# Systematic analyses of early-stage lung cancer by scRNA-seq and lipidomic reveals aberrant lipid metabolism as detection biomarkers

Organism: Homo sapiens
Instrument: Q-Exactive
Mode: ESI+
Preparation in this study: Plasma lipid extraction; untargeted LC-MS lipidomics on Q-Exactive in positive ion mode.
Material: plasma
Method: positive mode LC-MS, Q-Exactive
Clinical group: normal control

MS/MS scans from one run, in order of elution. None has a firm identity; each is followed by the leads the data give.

{"title": "S1", "parent_mz": 562.3269, "precursor_charge": "1+", "rt_sec": 295, "mz": [82.9108,86.0971,88.1124,91.9273,91.9335,95.9392,103.1432,104.1077,105.8869,133.1090,503.2537,562.3292], "intensity": [0.036,0.206,0.048,0.108,0.257,0.044,0.043,1.000,0.043,0.046,0.211,0.452], "annotation": ["","C5H12N+","C5H14N+","","","","","C5H14NO+","","","C23H45KO7P+ loss of C3H9N","precursor"]}
Interpretation: A weak lead: LPC 18:0, C26H54NO7P, [M+K]+.

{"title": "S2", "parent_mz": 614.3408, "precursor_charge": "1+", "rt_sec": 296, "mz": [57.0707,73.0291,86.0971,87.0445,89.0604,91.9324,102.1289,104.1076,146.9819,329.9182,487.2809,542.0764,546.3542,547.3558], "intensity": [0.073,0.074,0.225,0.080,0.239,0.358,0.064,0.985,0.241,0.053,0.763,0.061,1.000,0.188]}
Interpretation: By mass alone: 104.1076 C5H14NO+, 102.1289 C6H16N+, 89.0604 C4H9O2+, 87.0445 C4H7O2+, 86.0971 C5H12N+, 73.0291 C3H5O2+, 57.0707 C4H9+. Commonly read as 104.1076 (choline), 89.0604 (polyethylene glycol unit), 86.0971 (leucine or isoleucine immonium), though other structures fit.

{"title": "S3", "parent_mz": 669.3325, "precursor_charge": "1+", "rt_sec": 297, "mz": [57.0708,83.0499,147.1173,175.0161,181.0263,189.0310,227.0470,283.1108,313.1203,369.1829,557.2052,613.2706,614.2725,669.3331], "intensity": [0.172,0.853,0.142,0.125,1.000,0.353,0.227,0.125,0.610,0.592,0.202,0.534,0.130,0.956], "annotation": ["C4H9+","C5H7O+","C11H15+","C6H8O4P+","C5H10O5P+","C7H10O4P+","C10H12O4P+","C14H20O4P+","C15H22O5P+","C19H30O5P+","C26H39O9P2+","C30H47O9P2+ loss of C4H8","","precursor"]}
Interpretation: Ion C34H55O9P2+, likely [M+H]+ of C34H54O9P2; structure open.
Possible structures for C34H54O9P2 [M+H]+ (probability): COP(=O)(OCC1(CO)COP(=O)(Oc2ccc(C(C)(C)C)cc2C(C)(C)C)OC1)Oc1ccc(C(C)(C)C)cc1C(C)(C)C (in silico) (0.19); none of these (0.81)

{"title": "S4", "parent_mz": 608.3223, "precursor_charge": "1+", "rt_sec": 297, "mz": [60.0817,84.9124,86.0968,91.9276,91.9335,104.1076,138.8545,180.9590,198.9686,216.9788,407.9658,608.3247], "intensity": [0.039,0.050,0.057,0.066,0.126,1.000,0.037,0.042,0.060,0.043,0.035,0.224], "annotation": ["","","C5H12N+","","","C5H14NO+","","","","","","precursor"]}
Interpretation: Best ion formula, uncertain: C28H51NO11P+.
Possible structures for C28H50NO11P [M+H]+ (probability): 2-(prostaglandin G2)-glycero-3-phosphocholine, CCCCCC(C=CC1C2CC(OO2)C1CC=CCCCC(=O)OC(CO)COP(=O)([O-])OCC[N+](C)(C)C)OO (0.27); none of these (0.73)

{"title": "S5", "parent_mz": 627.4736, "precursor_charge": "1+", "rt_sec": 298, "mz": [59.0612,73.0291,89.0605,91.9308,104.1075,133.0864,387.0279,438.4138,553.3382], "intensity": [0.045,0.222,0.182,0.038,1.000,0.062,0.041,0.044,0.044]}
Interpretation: By mass alone: 104.1075 C5H14NO+, 89.0605 C4H9O2+, 73.0291 C3H5O2+. Commonly read as 104.1075 (choline), 89.0605 (polyethylene glycol unit), though other structures fit. Tentative formulas, best first: C38H63N2O5+ (score 0.22, explains 77%).

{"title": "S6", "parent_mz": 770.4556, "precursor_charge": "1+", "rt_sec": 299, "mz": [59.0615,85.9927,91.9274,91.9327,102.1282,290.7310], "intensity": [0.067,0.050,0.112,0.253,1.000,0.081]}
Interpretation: By mass alone: 102.1282 C6H16N+, 59.0615 C2H7N2+.

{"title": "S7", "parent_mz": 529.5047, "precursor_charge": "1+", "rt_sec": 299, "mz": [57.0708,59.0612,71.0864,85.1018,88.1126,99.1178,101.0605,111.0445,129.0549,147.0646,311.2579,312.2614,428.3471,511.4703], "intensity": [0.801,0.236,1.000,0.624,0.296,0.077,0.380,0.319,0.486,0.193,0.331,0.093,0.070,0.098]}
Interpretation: Composition C32H66NO4+; not identified further. Likely class: Fatty Acyls. What was isolated is the M+1 isotope of that ion.

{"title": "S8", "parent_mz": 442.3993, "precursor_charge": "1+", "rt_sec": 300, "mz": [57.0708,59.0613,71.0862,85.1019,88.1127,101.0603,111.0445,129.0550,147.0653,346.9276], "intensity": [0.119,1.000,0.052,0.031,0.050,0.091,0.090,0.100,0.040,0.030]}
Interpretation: Best ion formula, uncertain: C27H53O4+. What was isolated is the M+1 isotope of that ion.

{"title": "S9", "parent_mz": 546.3539, "precursor_charge": "1+", "rt_sec": 301, "mz": [86.0971,91.9307,104.1076,146.9820,341.3047,487.2798,488.2822,546.3536], "intensity": [0.208,0.049,1.000,0.185,0.066,0.480,0.096,0.519], "annotation": ["C5H12N+","","C5H14NO+","C2H5NaO4P+","C21H41O3+","C23H45NaO7P+ loss of C3H9N","","precursor"]}
Interpretation: Ion C26H54NNaO7P+, likely [M+Na]+ of C26H54NO7P; structure open. Likely class: Glycerophospholipids.

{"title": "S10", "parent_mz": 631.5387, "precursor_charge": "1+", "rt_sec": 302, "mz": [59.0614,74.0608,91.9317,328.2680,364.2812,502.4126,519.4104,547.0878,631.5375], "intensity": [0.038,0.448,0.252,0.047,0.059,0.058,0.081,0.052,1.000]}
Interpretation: By mass alone: 74.0608 C3H8NO+, 59.0614 C2H7N2+.

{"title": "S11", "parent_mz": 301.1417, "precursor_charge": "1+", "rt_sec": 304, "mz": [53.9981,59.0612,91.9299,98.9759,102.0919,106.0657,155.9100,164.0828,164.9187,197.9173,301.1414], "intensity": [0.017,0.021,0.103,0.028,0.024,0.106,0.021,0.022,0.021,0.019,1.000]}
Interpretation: By mass alone: 106.0657 C7H8N+, 59.0612 C2H7N2+.

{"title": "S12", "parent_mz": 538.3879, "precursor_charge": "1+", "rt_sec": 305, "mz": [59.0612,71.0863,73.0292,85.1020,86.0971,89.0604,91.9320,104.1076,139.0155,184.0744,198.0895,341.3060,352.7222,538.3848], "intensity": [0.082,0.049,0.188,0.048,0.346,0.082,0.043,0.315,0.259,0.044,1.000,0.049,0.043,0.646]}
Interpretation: Tentative formulas, best first: C27H57NO7P+ (score 0.52, explains 77%). If right, neutral C27H56NO7P, [M+H]+. Assuming C27H57NO7P+: fragment formulas: 341.3060 C21H41O3+, 198.0895 C6H17NO4P+, 184.0744 C5H15NO4P+, 139.0155 C3H8O4P+, 104.1076 C5H14NO+, 86.0971 C5H12N+, 85.1020 C6H13+, 73.0292 C3H5O2+, 71.0863 C5H11+.

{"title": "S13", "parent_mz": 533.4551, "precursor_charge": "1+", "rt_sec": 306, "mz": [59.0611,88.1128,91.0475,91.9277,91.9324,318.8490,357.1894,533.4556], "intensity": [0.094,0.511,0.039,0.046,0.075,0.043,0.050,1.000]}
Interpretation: Composition C32H62NaO4+; not identified further. Another ion of the same compound would help confirm this.

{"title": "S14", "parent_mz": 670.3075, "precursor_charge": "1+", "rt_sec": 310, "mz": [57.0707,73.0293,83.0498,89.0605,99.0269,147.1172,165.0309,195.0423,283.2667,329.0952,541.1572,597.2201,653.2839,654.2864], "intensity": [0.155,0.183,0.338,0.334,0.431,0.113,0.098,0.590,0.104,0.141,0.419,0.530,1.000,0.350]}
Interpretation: Neutral losses: NH3 to 653.2839. By mass alone: 147.1172 C11H15+, 89.0605 C4H9O2+, 73.0293 C3H5O2+, 57.0707 C4H9+. Commonly read as 89.0605 (polyethylene glycol unit), though other structures fit. Tentative formulas, best first: C36H43F3N3O6+ (score 0.11, explains 97%).

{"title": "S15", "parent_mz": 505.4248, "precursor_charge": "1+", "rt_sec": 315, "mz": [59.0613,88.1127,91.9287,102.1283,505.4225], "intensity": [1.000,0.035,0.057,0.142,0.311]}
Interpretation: Best ion formula, uncertain: C30H58NaO4+. Another ion of the same compound would help confirm this. Much of the strong signal is not assigned to this ion.
